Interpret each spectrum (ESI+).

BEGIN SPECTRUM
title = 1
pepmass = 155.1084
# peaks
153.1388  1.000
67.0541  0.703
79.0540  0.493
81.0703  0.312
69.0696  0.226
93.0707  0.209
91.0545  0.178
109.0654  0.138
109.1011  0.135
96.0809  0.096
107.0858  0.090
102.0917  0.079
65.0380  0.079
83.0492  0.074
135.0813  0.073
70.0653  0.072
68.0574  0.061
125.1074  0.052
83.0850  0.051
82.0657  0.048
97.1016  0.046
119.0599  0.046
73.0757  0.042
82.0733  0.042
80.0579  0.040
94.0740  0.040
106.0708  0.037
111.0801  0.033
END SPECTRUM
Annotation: Precursor loses CH2O2 to 109.1011, C2H6O to 109.0654. C9H15O2+; most likely C9H14O2 as [M+H]+. No structure assigned. Confidence 0.76. RT 2674 s.

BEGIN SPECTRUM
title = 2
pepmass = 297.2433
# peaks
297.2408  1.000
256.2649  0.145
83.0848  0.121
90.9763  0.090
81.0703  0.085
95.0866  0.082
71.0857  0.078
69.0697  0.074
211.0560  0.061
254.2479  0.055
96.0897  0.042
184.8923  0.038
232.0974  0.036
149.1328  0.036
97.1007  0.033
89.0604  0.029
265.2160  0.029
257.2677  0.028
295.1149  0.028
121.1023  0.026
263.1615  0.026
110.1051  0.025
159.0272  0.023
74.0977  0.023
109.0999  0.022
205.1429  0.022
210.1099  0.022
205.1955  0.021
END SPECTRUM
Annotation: Precursor loses CH4O to 265.2160. Low-mass fragments fit 95.0866 C7H11+, 83.0848 C6H11+, 81.0703 C6H9+, 71.0857 C5H11+, 69.0697 C5H9+. No confident formula. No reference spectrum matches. RT 2694 s.

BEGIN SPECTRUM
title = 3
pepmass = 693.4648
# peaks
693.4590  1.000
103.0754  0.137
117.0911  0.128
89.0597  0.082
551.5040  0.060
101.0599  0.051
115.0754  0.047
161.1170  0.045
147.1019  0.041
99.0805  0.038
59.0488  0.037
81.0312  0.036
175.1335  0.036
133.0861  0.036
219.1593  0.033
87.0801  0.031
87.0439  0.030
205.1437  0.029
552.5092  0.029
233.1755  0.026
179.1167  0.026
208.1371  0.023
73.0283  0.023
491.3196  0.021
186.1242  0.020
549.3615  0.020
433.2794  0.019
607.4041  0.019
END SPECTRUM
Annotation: Low-mass fragments fit 89.0597 C4H9O2+, 87.0439 C4H7O2+, 73.0283 C3H5O2+, 59.0488 C3H7O+. Often a marker: 89.0597 (polyethylene glycol unit); isomers are possible. No confident formula. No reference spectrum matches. RT 2682 s.

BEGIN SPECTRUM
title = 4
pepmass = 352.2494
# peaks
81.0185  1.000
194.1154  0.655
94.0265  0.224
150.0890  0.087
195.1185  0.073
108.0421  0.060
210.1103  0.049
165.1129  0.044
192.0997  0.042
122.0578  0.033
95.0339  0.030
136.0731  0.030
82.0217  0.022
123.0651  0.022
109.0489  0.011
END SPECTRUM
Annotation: C18H35NNaO4+; most likely C18H35NO4 as [M+Na]+. No structure assigned. Confidence 0.78. RT 2674 s.
Candidates for C18H35NO4 [M+Na]+, with the chance of each: CCCCCCCCC1OOC(CCCCCCCC(N)=O)O1 (in silico): 0.19; something else: 0.81

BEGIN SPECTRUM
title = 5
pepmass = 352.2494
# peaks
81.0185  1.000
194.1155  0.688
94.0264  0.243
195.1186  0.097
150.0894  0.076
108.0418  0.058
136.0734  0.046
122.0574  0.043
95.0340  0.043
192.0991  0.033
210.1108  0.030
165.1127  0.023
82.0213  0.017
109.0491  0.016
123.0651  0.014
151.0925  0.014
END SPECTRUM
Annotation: C18H35NNaO4+; most likely C18H35NO4 as [M+Na]+. No structure assigned. Confidence 0.77. RT 2675 s.
Candidates for C18H35NO4 [M+Na]+, with the chance of each: CCCCCCCCC1OOC(CCCCCCCC(N)=O)O1 (in silico): 0.19; something else: 0.81

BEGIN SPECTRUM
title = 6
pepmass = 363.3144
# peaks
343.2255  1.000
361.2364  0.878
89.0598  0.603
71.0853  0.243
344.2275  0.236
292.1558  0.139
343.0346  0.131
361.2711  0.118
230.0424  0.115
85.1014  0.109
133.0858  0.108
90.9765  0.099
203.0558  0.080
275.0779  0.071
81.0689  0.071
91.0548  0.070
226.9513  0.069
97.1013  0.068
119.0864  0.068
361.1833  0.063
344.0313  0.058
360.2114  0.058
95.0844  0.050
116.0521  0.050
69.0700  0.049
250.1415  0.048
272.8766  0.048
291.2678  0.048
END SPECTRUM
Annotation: Best ion formula, uncertain: C20H43O5+. Much of the strong signal is not assigned to this ion. RT 2685 s.

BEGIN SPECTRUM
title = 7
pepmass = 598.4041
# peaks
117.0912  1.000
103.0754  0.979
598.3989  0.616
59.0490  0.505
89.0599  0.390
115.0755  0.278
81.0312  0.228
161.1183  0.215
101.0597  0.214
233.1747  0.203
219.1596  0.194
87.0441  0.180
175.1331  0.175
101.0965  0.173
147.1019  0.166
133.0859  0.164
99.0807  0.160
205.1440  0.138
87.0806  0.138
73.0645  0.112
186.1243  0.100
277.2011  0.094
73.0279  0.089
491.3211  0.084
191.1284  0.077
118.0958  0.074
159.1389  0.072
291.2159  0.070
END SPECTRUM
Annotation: Low-mass fragments fit 159.1389 C9H19O2+, 89.0599 C4H9O2+, 87.0441 C4H7O2+, 73.0279 C3H5O2+, 59.0490 C3H7O+. Often a marker: 89.0599 (polyethylene glycol unit); isomers are possible. No confident formula. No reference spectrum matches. RT 2687 s.

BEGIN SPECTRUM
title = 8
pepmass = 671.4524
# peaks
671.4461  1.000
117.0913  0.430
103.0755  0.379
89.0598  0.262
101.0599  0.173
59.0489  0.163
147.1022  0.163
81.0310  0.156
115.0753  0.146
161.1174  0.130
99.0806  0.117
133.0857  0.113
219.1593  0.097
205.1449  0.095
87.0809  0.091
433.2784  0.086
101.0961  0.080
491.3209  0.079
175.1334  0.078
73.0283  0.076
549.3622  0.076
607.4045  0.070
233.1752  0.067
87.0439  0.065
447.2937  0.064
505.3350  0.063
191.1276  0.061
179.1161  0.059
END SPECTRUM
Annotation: Low-mass fragments fit 147.1022 C7H15O3+, 89.0598 C4H9O2+, 87.0439 C4H7O2+, 73.0283 C3H5O2+, 59.0489 C3H7O+. Often a marker: 89.0598 (polyethylene glycol unit); isomers are possible. No confident formula. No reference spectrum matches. RT 2694 s.

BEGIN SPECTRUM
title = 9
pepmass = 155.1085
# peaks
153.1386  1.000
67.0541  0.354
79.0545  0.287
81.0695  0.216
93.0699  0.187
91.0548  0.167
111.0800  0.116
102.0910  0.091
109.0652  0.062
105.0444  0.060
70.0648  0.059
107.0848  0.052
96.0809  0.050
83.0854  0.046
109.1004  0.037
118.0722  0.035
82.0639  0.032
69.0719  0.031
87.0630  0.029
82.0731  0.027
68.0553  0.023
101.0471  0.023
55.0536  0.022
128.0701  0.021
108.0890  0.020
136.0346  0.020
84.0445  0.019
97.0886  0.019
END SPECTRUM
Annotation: C9H15O2+; most likely C9H14O2 as [M+H]+. No structure assigned. Confidence 0.76. RT 2672 s.

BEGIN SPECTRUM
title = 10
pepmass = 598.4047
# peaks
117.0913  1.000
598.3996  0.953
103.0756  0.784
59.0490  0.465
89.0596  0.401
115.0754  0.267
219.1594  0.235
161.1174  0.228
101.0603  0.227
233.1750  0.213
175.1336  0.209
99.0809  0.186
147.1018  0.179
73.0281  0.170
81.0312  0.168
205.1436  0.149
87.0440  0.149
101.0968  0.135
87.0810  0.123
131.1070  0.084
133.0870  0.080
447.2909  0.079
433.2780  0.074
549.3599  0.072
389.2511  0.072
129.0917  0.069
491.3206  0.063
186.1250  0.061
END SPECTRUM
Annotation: Low-mass fragments fit 101.0603 C5H9O2+, 89.0596 C4H9O2+, 87.0440 C4H7O2+, 73.0281 C3H5O2+, 59.0490 C3H7O+. Often a marker: 89.0596 (polyethylene glycol unit); isomers are possible. No confident formula. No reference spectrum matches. RT 2690 s.

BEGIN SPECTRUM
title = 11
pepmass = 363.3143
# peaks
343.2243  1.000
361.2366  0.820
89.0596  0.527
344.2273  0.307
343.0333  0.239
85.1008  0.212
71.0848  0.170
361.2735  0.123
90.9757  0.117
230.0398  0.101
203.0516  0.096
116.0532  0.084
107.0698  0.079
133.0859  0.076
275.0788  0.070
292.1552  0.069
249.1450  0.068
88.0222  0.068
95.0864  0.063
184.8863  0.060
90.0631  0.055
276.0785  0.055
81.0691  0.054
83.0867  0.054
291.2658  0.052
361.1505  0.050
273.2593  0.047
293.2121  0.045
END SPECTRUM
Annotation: Best ion formula, uncertain: C20H43O5+. Much of the strong signal is not assigned to this ion. RT 2688 s.

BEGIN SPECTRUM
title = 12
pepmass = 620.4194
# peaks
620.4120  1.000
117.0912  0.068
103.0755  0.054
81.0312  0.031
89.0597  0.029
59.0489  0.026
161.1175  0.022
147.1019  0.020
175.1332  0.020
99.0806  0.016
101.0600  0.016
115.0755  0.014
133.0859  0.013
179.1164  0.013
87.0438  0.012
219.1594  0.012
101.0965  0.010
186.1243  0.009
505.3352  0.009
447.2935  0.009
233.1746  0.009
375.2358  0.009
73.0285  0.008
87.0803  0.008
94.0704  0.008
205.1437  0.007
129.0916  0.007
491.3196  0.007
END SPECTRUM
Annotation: Low-mass fragments fit 129.0916 C7H13O2+, 89.0597 C4H9O2+, 87.0438 C4H7O2+, 73.0285 C3H5O2+, 59.0489 C3H7O+. Often a marker: 89.0597 (polyethylene glycol unit); isomers are possible. Formula candidates: C33H59NNaO8+, score 0.12. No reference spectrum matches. RT 2681 s.

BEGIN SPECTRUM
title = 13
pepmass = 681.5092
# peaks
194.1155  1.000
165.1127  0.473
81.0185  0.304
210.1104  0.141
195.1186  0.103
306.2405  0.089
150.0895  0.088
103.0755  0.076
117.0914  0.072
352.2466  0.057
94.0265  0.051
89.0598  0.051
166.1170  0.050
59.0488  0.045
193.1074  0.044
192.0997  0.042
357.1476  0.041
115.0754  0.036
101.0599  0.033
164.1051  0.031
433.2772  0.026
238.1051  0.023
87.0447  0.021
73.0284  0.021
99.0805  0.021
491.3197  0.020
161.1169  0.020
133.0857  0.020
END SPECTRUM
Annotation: Best ion formula, uncertain: C36H70N2NaO8+. Another ion of the same compound would help confirm this. Confidence 0.72. RT 2679 s.

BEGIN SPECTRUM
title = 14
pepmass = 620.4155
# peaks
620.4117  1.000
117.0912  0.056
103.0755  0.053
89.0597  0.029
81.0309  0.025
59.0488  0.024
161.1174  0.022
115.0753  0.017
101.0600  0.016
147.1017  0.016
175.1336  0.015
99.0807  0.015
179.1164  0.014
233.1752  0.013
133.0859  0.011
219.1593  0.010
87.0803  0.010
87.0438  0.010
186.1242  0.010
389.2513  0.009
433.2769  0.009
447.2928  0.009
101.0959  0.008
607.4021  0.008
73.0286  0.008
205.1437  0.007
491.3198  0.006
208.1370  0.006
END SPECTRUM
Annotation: Low-mass fragments fit 89.0597 C4H9O2+, 87.0438 C4H7O2+, 73.0286 C3H5O2+, 59.0488 C3H7O+. Often a marker: 89.0597 (polyethylene glycol unit); isomers are possible. No confident formula. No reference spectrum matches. RT 2682 s.

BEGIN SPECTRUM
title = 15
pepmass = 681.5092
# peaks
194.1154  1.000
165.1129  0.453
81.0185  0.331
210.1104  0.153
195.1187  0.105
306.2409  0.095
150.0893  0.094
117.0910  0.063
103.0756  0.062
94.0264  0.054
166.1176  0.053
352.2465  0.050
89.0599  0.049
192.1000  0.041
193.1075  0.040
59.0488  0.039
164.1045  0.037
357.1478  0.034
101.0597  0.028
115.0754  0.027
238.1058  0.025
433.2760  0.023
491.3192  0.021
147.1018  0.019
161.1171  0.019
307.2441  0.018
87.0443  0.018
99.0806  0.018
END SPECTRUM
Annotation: Best ion formula, uncertain: C36H70N2NaO8+. Another ion of the same compound would help confirm this. Confidence 0.72. RT 2676 s.

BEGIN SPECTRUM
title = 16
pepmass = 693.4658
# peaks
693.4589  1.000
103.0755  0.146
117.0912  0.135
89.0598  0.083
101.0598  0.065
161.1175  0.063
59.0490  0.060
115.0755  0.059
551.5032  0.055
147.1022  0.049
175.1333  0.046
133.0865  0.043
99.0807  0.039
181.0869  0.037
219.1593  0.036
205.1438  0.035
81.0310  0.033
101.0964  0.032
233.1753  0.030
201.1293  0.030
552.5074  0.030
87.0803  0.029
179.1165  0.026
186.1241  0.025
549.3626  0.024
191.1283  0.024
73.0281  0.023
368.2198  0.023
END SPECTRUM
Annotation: Low-mass fragments fit 147.1022 C7H15O3+, 133.0865 C6H13O3+, 89.0598 C4H9O2+, 73.0281 C3H5O2+, 59.0490 C3H7O+. Often a marker: 133.0865 (polyethylene glycol unit), 89.0598 (polyethylene glycol unit); isomers are possible. No confident formula. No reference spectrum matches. RT 2680 s.

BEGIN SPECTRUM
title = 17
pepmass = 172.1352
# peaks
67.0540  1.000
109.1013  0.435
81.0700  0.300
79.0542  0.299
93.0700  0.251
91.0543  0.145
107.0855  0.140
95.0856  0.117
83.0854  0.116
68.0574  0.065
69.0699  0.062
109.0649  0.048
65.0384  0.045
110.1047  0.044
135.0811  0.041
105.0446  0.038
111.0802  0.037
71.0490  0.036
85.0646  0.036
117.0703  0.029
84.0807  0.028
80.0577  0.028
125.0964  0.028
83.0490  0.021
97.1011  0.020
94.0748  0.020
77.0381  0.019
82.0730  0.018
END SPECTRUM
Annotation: Precursor loses C3H9NO2 to 81.0700. Ion formula C9H18NO2+; adduct and structure open. A better scan would help confirm this. Confidence 0.98. RT 2677 s.

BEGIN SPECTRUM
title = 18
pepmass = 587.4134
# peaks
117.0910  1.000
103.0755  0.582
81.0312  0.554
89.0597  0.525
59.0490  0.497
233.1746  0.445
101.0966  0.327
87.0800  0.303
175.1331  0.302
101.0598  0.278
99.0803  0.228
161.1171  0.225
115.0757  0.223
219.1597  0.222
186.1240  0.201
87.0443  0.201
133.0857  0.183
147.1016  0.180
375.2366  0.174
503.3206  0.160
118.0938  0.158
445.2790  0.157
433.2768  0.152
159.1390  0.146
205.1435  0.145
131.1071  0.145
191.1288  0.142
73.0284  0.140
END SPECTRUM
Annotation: Low-mass fragments fit 159.1390 C9H19O2+, 101.0966 C6H13O+, 89.0597 C4H9O2+, 87.0443 C4H7O2+, 59.0490 C3H7O+. Often a marker: 89.0597 (polyethylene glycol unit); isomers are possible. No confident formula. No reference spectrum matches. RT 2694 s.

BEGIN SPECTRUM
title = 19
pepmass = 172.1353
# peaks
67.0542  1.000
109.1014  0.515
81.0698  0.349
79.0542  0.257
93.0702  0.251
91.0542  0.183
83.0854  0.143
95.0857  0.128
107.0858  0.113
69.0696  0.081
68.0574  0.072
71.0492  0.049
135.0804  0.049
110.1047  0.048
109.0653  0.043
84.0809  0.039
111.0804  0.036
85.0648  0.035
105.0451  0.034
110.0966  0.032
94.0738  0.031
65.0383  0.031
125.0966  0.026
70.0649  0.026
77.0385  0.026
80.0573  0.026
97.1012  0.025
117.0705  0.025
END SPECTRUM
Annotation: Precursor loses C3H9NO2 to 81.0698. Ion formula C9H18NO2+; adduct and structure open. A better scan would help confirm this. Confidence 0.98. RT 2680 s.

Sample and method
Source: Nocardia
MS platform: maXis
Preparation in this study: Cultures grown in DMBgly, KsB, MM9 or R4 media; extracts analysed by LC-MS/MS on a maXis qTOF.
Strain: IFM0406
Medium: MM9
Title: Dataset Creation from GNPS Molcular Networking - Pseudomonas, streptomycetes, and Nocardia spp.
Accession: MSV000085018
